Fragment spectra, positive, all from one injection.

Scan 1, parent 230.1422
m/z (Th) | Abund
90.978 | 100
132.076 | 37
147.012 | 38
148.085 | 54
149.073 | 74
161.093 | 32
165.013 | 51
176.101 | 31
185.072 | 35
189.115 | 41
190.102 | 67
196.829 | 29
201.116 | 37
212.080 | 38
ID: Unknown. Retention time: 10.5 min.

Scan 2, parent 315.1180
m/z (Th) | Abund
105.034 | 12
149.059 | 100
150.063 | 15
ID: Formula candidates: C13H19N2O7+, score 0.19. Retention time: 3.7 min.

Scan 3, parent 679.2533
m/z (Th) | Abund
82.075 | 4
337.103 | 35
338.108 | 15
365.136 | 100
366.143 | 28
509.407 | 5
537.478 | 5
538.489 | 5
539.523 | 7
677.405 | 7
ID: Formula candidates: C33H44O13P+, score 0.08. Retention time: 6.6 min.

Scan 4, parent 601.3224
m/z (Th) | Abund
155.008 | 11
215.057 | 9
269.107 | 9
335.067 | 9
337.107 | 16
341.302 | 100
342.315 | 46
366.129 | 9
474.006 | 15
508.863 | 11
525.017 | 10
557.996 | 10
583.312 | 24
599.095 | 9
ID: Formula candidates: C31H45N4O8+, score 0.10. Losses from the precursor: H2O to 583.312. Retention time: 6.3 min.

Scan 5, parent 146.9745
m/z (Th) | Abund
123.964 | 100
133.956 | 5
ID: Likely inorganic or metal-containing ion. (p = 0.80). Retention time: 10.5 min.

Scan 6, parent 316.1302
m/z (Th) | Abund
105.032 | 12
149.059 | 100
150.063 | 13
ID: Formula candidates: C16H18N3O4+, score 0.57. If right, neutral C16H17N3O4, [M+H]+. Retention time: 5.1 min.

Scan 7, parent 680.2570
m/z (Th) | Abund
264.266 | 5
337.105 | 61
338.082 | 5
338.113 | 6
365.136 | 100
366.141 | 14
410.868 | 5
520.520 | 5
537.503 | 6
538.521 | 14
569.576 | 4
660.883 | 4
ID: Formula candidates: C32H42NO15+, score 0.14. Retention time: 6.7 min.

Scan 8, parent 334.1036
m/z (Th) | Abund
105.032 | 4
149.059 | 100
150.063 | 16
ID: Formula candidates: C15H16N3O6+, score 0.46. Retention time: 3.2 min.

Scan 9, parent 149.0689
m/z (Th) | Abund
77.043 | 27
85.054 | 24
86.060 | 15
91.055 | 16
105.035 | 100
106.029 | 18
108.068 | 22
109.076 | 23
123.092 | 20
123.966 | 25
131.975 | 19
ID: By mass alone: 109.076 C6H9N2+, 86.060 C4H8NO+. Retention time: 7.4 min.

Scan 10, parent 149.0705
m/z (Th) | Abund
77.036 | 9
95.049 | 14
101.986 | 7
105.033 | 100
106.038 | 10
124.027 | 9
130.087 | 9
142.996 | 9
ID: Ion formula probably C8H9N2O+. A better scan would help confirm this. (p = 0.59). Retention time: 4.5 min.
Peak formulas, by exact mass: 95.049: C6H7O+; 105.033: C7H5O+

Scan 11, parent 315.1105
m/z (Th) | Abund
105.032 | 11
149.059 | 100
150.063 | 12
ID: Formula candidates: C15H15N4O4+, score 0.11. Retention time: 2.9 min.

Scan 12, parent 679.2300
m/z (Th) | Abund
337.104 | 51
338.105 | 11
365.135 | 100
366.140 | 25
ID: Formula candidates: C26H39N4O17+, score 0.13. Retention time: 3.0 min.

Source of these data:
Mass spectrometer: impact
Method: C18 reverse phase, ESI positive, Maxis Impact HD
Run type: blank
Title: Malawi Legume Study
Keywords: Stool, metabolomics
